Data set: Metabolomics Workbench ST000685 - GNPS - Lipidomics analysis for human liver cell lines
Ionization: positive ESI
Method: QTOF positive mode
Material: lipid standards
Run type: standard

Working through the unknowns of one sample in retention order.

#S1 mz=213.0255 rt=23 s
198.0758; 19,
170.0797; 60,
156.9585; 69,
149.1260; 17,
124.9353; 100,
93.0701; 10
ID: Likely inorganic or metal-containing ion.

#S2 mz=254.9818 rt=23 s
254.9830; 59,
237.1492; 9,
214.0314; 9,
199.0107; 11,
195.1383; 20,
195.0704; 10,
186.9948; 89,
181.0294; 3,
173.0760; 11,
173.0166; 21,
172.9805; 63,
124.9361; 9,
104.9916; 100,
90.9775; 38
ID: Reads as salt cluster ion (C5H7O6Na4+).

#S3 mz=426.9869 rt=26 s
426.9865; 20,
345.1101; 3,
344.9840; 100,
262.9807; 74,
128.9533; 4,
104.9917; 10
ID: Likely inorganic or metal-containing ion.

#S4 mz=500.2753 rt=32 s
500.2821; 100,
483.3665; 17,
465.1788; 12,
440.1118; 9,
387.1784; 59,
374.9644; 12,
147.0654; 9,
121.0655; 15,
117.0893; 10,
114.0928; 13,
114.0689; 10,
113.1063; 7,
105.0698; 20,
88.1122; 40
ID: By mass alone: 121.0655 C8H9O+, 113.1063 C6H13N2+, 105.0698 C8H9+, 88.1122 C5H14N+.

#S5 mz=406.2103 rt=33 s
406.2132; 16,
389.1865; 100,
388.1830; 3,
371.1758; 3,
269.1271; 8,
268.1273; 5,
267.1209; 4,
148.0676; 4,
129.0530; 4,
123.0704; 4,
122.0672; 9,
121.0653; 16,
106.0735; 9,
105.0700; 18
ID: By mass alone: 121.0653 C8H9O+, 105.0700 C8H9+.

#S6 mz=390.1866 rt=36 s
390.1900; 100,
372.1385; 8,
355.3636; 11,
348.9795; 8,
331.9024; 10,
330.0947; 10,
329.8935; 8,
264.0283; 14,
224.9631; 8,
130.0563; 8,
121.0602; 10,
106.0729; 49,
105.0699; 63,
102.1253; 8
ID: By mass alone: 105.0699 C8H9+.

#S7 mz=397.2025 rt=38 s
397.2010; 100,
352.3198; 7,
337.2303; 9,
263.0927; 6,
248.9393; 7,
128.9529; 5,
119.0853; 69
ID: Ion formula C24H29O5+; adduct and structure open. This scan alone may not settle the call.
Fragment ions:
119.0853 = C9H11+
263.0927 = C14H15O5+ loss of C10H14
397.2010 = C24H29O5+ precursor
Possible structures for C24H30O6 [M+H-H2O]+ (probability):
Dimethyldibenzylidene sorbitol, Cc1ccc(C2OC3COC(c4ccc(C)c(C)c4)OC3C(C(O)CO)O2)cc1C 0.17
Cc1ccc(C)c(C2OC3COC(c4cc(C)ccc4C)OC3C(C(O)CO)O2)c1 0.06
something else 0.77

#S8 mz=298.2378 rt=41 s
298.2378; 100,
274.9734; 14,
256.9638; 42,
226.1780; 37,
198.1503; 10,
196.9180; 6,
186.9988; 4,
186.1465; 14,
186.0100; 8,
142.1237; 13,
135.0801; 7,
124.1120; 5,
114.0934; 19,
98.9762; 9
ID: By mass alone: 124.1120 C8H14N+.

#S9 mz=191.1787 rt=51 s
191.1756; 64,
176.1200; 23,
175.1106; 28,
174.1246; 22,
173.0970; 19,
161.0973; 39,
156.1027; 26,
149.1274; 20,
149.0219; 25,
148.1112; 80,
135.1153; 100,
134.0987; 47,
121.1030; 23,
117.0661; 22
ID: Ion formula probably C14H23+. Another ion of the same compound would help confirm this. Some main peaks are unassigned, so the spectrum may be mixed.

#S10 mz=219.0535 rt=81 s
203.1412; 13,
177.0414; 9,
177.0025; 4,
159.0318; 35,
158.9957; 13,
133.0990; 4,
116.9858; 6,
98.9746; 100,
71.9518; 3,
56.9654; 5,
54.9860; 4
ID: Likely metal adduct ion.

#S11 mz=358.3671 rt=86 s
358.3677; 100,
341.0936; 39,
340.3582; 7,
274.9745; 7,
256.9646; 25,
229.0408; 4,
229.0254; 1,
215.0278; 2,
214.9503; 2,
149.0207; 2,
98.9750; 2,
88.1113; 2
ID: Ion formula probably C22H48NO2+.

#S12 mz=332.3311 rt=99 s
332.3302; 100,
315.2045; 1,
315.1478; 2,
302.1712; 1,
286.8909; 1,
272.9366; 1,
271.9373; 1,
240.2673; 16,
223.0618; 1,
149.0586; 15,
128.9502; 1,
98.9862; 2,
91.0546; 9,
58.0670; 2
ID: Likely Benzyl-dimethyl-tetradecylammonium, CCCCCCCCCCCCCC[N+](C)(C)Cc1ccccc1 or a close isomer (C23H42N, [M]+). Likely class: Benzene and substituted derivatives. This scan alone may not settle the call.
Fragment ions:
91.0546 = C7H7+
240.2673 = C16H34N+ loss of C7H8
332.3302 = C23H42N+ precursor
Possible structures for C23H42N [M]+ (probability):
Benzyl-dimethyl-tetradecylammonium, CCCCCCCCCCCCCC[N+](C)(C)Cc1ccccc1 0.82
something else 0.18

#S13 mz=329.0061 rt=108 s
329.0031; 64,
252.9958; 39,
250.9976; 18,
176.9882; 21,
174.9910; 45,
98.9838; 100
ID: Tentative formulas, best first: C9H12N2NaO6P2+ (85% of fragment height).

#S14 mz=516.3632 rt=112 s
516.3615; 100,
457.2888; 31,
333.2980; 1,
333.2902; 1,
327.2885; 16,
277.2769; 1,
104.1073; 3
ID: Tentative formulas, best first: C26H50N3O7+ (100% of fragment height). Mass differences fit C3H9N to 457.2888. By mass alone: 104.1073 C5H14NO+.

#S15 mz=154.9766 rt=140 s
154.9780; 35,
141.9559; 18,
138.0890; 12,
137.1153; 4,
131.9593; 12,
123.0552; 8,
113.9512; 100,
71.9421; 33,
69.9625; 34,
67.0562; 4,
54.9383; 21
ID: Likely inorganic or metal-containing ion.

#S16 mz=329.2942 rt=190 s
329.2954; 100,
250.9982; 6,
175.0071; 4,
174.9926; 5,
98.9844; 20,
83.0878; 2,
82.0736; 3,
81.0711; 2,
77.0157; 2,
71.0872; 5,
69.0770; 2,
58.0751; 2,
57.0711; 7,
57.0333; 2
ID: By mass alone: 57.0333 C3H5O+.

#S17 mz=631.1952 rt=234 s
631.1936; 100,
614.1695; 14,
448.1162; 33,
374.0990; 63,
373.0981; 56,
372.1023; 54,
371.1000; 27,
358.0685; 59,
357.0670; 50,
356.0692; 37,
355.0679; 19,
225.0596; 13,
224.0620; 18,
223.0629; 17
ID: Mass differences fit NH3 to 614.1695.

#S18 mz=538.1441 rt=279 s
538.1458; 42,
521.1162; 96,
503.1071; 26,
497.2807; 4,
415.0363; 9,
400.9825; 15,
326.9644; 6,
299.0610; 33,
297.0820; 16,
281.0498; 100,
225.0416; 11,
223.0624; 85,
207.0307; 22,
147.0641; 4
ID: Mass differences fit NH3 to 521.1162, H2O + NH3 to 503.1071.

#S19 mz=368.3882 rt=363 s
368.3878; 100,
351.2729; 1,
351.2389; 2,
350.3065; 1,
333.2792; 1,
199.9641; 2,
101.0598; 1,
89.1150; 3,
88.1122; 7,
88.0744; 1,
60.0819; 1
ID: Ion formula probably C24H50NO+. Another ion of the same compound would help confirm this.

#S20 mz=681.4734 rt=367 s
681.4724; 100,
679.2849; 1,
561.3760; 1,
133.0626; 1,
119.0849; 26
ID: Tentative formulas, best first: C43H61N4O3+ (71% of fragment height). By mass alone: 119.0849 C9H11+.

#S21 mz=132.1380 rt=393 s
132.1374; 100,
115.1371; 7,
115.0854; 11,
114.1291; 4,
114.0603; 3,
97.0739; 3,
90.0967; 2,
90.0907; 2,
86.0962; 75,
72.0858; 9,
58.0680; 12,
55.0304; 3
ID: Ion formula probably C7H18NO+. The call may need more than this one scan.
Fragment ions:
86.0962 = C5H12N+ loss of C2H6O
132.1374 = C7H18NO+ precursor

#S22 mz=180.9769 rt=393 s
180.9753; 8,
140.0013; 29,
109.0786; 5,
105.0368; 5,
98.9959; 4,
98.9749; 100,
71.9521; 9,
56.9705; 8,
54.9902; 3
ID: Likely inorganic or metal-containing ion.

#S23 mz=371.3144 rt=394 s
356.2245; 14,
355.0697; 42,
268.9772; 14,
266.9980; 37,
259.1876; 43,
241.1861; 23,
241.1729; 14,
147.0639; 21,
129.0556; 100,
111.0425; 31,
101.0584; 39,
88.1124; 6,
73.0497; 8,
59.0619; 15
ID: [M+H]+ of C22H42O4; best candidate, uncertain: Di(2-ethylhexyl) adipate, CCCCC(CC)COC(=O)CCCCC(=O)OCC(CC)CCCC. Likely class: Fatty Acyls. This scan alone may not settle the call.
Fragment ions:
101.0584 = C5H9O2+
111.0425 = C6H7O2+
129.0556 = C6H9O3+
147.0639 = C6H11O4+
259.1876 = C14H27O4+ loss of C8H16
Possible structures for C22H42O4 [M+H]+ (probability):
Di(2-ethylhexyl) adipate, CCCCC(CC)COC(=O)CCCCC(=O)OCC(CC)CCCC 0.61
Dioctyl adipate, CCCCCCCCOC(=O)CCCCC(=O)OCCCCCCCC 0.08
something else 0.31

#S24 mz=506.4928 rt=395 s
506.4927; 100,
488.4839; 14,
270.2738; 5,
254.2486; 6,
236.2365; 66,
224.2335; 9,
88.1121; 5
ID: A weak lead: Cer 33:1;O2, C33H65NO3, [M+H-H2O]+.
Fragment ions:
88.1121 = C5H14N+
236.2365 = C16H30N+
254.2486 = C16H32NO+
488.4839 = C33H62NO+ loss of H2O
506.4927 = C33H64NO2+ precursor

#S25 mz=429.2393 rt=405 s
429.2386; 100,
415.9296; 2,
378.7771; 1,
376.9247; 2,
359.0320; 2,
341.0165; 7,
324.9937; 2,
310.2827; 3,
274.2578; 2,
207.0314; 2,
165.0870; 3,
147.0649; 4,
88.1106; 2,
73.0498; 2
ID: Ion formula probably C20H39NaO6P+. Another ion of the same compound would help confirm this.

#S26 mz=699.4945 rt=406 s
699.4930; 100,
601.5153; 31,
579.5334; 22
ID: Likely formula C37H73O8P ([M+Na]+, ion C37H73NaO8P+). Likely class: Glycerophospholipids. This scan alone may not settle the call.
Fragment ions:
579.5334 = C35H72NaO4+ loss of C2HO4P
601.5153 = C37H70NaO4+ loss of H3PO4
699.4930 = C37H73NaO8P+ precursor

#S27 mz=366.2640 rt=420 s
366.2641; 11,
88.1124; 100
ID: Ion formula probably C21H36NO4+.
Fragment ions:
88.1124 = C5H14N+
366.2641 = C21H36NO4+ precursor

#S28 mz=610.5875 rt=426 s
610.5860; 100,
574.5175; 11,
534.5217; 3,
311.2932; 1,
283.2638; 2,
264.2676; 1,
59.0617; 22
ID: Likely inorganic or metal-containing ion.

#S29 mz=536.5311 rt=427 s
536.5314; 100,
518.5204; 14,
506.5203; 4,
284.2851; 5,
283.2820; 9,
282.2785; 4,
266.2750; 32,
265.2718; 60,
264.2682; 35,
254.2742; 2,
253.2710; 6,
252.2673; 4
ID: Ion formula probably C35H68NO2+. The selected precursor is its M+2 isotope peak.
